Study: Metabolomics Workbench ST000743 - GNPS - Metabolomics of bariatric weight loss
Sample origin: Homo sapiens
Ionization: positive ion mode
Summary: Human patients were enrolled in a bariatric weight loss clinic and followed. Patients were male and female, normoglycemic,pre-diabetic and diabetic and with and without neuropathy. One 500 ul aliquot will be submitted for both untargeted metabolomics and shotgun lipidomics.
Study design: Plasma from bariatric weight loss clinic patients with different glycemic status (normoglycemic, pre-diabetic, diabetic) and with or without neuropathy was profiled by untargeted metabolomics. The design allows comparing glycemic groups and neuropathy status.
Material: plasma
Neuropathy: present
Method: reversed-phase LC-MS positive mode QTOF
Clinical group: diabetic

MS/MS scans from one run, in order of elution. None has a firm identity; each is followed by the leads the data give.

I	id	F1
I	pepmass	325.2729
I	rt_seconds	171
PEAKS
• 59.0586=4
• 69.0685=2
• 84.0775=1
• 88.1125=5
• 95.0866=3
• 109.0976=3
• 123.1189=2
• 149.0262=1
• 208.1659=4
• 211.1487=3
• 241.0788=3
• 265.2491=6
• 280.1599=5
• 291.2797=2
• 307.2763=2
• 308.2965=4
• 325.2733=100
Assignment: The ion is C18H38NaO3+. Another ion of the same compound would help confirm this.

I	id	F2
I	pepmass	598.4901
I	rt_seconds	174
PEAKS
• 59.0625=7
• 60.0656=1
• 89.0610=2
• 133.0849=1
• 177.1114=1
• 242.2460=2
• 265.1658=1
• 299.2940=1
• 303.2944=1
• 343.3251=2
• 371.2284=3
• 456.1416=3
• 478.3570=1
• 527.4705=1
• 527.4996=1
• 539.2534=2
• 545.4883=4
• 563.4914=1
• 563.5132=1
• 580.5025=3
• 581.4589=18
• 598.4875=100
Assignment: [M+NH4]+ of C31H64O9; a weak lead is CCCCCCCCCCCCCCCOCCOCCOCCOCCOCCOCCOCCOCCO or something close to it. Estimated probability 0.58.
Peak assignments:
- 242.2460 C15H32NO+
- 265.1658 C12H25O6+
- 299.2940 C19H39O2+
- 371.2284 C16H35O9+
- 581.4589 C31H65O9+ (NH3 lost)
- 598.4875 C31H68NO9+ (precursor)
Candidates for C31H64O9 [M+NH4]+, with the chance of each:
- 58% CCCCCCCCCCCCCCCOCCOCCOCCOCCOCCOCCOCCOCCO
- 42% not listed

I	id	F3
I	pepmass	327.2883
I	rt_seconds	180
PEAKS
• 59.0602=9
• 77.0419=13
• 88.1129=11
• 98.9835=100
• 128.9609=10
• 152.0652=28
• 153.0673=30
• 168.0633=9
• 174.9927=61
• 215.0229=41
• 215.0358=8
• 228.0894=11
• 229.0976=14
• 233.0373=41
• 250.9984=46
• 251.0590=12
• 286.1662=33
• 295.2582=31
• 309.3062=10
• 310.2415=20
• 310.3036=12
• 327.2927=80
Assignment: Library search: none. No confident formula. By mass alone: 88.1129 C5H14N+, 59.0602 C2H7N2+.
